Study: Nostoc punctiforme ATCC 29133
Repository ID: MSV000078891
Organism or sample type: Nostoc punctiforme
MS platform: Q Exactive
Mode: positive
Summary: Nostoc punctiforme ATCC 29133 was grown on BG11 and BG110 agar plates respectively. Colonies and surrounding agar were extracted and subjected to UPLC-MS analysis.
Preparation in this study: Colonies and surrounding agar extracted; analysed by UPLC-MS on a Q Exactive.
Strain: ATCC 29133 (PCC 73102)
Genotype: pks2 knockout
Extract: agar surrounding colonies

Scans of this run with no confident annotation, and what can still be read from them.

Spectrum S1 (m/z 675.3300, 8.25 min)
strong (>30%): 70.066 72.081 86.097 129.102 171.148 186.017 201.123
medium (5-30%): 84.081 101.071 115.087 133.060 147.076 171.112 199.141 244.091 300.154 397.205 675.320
By mass alone: 115.087 C5H11N2O+, 101.071 C4H9N2O+, 86.097 C5H12N+, 84.081 C5H10N+, 72.081 C4H10N+, 70.066 C4H8N+. Formula: undetermined. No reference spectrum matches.

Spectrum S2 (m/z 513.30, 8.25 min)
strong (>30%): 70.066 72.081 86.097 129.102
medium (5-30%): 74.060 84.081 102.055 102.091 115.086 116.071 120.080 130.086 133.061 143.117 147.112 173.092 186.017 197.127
By mass alone: 116.071 C5H10NO2+, 115.086 C5H11N2O+, 102.091 C5H12NO+, 102.055 C4H8NO2+, 86.097 C5H12N+, 84.081 C5H10N+, 74.060 C3H8NO+, 72.081 C4H10N+, 70.066 C4H8N+. Formula: undetermined. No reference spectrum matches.

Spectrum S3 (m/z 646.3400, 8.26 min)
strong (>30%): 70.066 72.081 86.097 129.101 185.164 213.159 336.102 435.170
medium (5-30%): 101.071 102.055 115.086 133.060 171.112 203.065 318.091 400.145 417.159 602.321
By mass alone: 115.086 C5H11N2O+, 102.055 C4H8NO2+, 101.071 C4H9N2O+, 86.097 C5H12N+, 72.081 C4H10N+, 70.066 C4H8N+. Formula: undetermined. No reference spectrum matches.

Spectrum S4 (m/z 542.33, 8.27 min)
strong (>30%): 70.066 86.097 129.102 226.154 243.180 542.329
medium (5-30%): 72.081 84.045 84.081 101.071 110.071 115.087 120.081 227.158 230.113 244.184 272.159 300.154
By mass alone: 120.081 C8H10N+, 115.087 C5H11N2O+, 110.071 C5H8N3+, 101.071 C4H9N2O+, 86.097 C5H12N+, 84.081 C5H10N+, 84.045 C4H6NO+, 72.081 C4H10N+, 70.066 C4H8N+. Formula: undetermined. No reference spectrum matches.

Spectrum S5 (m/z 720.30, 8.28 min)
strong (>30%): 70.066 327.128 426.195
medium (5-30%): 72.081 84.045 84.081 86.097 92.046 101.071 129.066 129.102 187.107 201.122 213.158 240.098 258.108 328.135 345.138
By mass alone: 129.066 C5H9N2O2+, 101.071 C4H9N2O+, 86.097 C5H12N+, 84.081 C5H10N+, 84.045 C4H6NO+, 72.081 C4H10N+, 70.066 C4H8N+. Formula: undetermined. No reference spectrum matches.

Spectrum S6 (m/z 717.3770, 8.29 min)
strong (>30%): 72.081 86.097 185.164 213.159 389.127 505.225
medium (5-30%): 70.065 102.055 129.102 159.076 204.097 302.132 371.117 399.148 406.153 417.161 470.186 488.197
By mass alone: 159.076 C6H11N2O3+, 102.055 C4H8NO2+, 86.097 C5H12N+, 72.081 C4H10N+, 70.065 C4H8N+. Formula: undetermined. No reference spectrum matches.

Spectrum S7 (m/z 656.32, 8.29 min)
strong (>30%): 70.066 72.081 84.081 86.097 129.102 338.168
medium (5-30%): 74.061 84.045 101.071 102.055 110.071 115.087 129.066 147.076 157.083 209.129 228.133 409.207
By mass alone: 129.066 C5H9N2O2+, 115.087 C5H11N2O+, 110.071 C5H8N3+, 102.055 C4H8NO2+, 101.071 C4H9N2O+, 86.097 C5H12N+, 84.081 C5H10N+, 84.045 C4H6NO+, 74.061 C3H8NO+, 72.081 C4H10N+, 70.066 C4H8N+. Formula: undetermined. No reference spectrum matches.

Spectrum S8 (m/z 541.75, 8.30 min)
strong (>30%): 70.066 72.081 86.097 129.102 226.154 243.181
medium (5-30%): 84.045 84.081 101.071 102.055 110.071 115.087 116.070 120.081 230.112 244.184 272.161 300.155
By mass alone: 120.081 C8H10N+, 116.070 C5H10NO2+, 115.087 C5H11N2O+, 110.071 C5H8N3+, 102.055 C4H8NO2+, 101.071 C4H9N2O+, 86.097 C5H12N+, 84.081 C5H10N+, 84.045 C4H6NO+, 72.081 C4H10N+, 70.066 C4H8N+. Formula: undetermined. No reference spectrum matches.

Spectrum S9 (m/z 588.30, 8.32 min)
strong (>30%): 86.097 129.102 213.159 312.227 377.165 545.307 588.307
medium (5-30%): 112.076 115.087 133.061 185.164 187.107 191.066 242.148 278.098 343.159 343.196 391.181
By mass alone: 115.087 C5H11N2O+, 86.097 C5H12N+. Formula: undetermined. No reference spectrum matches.

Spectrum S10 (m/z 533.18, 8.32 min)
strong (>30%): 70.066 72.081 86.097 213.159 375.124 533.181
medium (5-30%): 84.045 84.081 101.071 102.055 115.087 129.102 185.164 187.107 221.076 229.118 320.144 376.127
By mass alone: 115.087 C5H11N2O+, 102.055 C4H8NO2+, 101.071 C4H9N2O+, 86.097 C5H12N+, 84.081 C5H10N+, 84.045 C4H6NO+, 72.081 C4H10N+, 70.066 C4H8N+. Formula: undetermined. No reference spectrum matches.

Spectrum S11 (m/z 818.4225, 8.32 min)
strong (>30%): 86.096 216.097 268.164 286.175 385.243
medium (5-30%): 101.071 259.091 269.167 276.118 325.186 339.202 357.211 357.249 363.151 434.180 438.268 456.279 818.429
By mass alone: 101.071 C4H9N2O+, 86.096 C5H12N+. Formula: undetermined. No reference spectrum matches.

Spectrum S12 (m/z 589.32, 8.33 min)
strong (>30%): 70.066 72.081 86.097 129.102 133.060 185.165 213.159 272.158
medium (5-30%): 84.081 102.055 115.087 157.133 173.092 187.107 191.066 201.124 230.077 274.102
By mass alone: 115.087 C5H11N2O+, 102.055 C4H8NO2+, 86.097 C5H12N+, 84.081 C5H10N+, 72.081 C4H10N+, 70.066 C4H8N+. Formula: undetermined. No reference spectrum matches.

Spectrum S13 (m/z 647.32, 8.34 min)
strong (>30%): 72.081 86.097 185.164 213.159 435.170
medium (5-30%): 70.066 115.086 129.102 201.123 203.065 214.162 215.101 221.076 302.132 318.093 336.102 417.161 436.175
By mass alone: 115.086 C5H11N2O+, 86.097 C5H12N+, 72.081 C4H10N+, 70.066 C4H8N+. Formula: undetermined. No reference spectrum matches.

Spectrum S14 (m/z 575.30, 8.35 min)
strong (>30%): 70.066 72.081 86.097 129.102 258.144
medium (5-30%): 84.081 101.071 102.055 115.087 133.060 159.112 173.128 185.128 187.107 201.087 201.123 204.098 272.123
By mass alone: 115.087 C5H11N2O+, 102.055 C4H8NO2+, 101.071 C4H9N2O+, 86.097 C5H12N+, 84.081 C5H10N+, 72.081 C4H10N+, 70.066 C4H8N+. Formula: undetermined. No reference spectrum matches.

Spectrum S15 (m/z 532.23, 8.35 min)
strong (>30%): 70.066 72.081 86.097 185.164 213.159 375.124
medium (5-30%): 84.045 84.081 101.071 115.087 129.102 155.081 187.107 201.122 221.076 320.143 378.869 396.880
By mass alone: 115.087 C5H11N2O+, 101.071 C4H9N2O+, 86.097 C5H12N+, 84.081 C5H10N+, 84.045 C4H6NO+, 72.081 C4H10N+, 70.066 C4H8N+. Formula: undetermined. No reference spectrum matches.

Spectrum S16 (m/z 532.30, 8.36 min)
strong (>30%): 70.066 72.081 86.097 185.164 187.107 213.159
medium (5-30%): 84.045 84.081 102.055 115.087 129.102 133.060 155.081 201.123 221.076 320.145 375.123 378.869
By mass alone: 115.087 C5H11N2O+, 102.055 C4H8NO2+, 86.097 C5H12N+, 84.081 C5H10N+, 84.045 C4H6NO+, 72.081 C4H10N+, 70.066 C4H8N+. Formula: undetermined. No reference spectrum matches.

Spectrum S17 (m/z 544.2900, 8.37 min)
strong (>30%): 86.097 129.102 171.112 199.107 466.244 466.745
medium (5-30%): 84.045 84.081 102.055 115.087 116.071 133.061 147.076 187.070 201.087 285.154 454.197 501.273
By mass alone: 116.071 C5H10NO2+, 115.087 C5H11N2O+, 102.055 C4H8NO2+, 86.097 C5H12N+, 84.081 C5H10N+, 84.045 C4H6NO+. Formula: undetermined. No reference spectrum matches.

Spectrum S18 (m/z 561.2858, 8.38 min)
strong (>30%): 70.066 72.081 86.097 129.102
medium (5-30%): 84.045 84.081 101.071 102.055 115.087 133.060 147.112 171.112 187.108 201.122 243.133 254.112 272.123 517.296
By mass alone: 115.087 C5H11N2O+, 102.055 C4H8NO2+, 101.071 C4H9N2O+, 86.097 C5H12N+, 84.081 C5H10N+, 84.045 C4H6NO+, 72.081 C4H10N+, 70.066 C4H8N+. Formula: undetermined. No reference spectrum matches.

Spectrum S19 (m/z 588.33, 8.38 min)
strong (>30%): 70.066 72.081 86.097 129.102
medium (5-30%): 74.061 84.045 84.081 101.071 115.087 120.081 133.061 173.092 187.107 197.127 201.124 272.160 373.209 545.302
By mass alone: 173.092 C7H13N2O3+, 120.081 C8H10N+, 115.087 C5H11N2O+, 101.071 C4H9N2O+, 86.097 C5H12N+, 84.081 C5H10N+, 84.045 C4H6NO+, 74.061 C3H8NO+, 72.081 C4H10N+, 70.066 C4H8N+. Formula: undetermined. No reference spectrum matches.

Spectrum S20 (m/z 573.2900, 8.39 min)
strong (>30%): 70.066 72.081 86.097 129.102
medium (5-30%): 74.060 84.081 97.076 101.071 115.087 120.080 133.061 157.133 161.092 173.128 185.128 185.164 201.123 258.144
By mass alone: 120.080 C8H10N+, 115.087 C5H11N2O+, 101.071 C4H9N2O+, 97.076 C5H9N2+, 86.097 C5H12N+, 84.081 C5H10N+, 74.060 C3H8NO+, 72.081 C4H10N+, 70.066 C4H8N+. Formula: undetermined. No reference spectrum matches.

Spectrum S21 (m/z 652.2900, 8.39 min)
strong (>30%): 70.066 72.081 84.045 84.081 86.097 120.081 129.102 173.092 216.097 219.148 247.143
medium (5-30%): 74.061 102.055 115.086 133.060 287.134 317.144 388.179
By mass alone: 120.081 C8H10N+, 115.086 C5H11N2O+, 102.055 C4H8NO2+, 86.097 C5H12N+, 84.081 C5H10N+, 84.045 C4H6NO+, 74.061 C3H8NO+, 72.081 C4H10N+, 70.066 C4H8N+. Formula: undetermined. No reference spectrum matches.

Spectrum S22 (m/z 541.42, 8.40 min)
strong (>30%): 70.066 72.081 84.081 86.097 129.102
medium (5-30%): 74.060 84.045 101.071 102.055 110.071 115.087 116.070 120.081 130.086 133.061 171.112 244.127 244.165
By mass alone: 120.081 C8H10N+, 116.070 C5H10NO2+, 115.087 C5H11N2O+, 110.071 C5H8N3+, 102.055 C4H8NO2+, 101.071 C4H9N2O+, 86.097 C5H12N+, 84.081 C5H10N+, 84.045 C4H6NO+, 74.060 C3H8NO+, 72.081 C4H10N+, 70.066 C4H8N+. Formula: undetermined. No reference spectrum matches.

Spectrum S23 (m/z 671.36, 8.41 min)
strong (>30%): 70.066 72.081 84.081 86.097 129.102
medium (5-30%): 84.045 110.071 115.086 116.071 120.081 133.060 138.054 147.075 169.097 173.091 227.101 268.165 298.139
By mass alone: 120.081 C8H10N+, 116.071 C5H10NO2+, 115.086 C5H11N2O+, 110.071 C5H8N3+, 86.097 C5H12N+, 84.081 C5H10N+, 84.045 C4H6NO+, 72.081 C4H10N+, 70.066 C4H8N+. Formula: undetermined. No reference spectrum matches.

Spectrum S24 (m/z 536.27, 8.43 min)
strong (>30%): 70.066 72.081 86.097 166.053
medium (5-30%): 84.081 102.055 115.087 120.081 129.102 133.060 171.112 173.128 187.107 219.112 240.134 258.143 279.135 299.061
By mass alone: 120.081 C8H10N+, 115.087 C5H11N2O+, 102.055 C4H8NO2+, 86.097 C5H12N+, 84.081 C5H10N+, 72.081 C4H10N+, 70.066 C4H8N+. Formula: undetermined. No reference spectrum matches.

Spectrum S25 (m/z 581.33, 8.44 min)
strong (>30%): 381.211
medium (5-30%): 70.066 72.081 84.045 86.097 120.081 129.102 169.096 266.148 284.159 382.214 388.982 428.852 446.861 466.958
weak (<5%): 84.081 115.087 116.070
By mass alone: 120.081 C8H10N+, 86.097 C5H12N+, 84.045 C4H6NO+, 72.081 C4H10N+, 70.066 C4H8N+. Formula: undetermined. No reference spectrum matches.
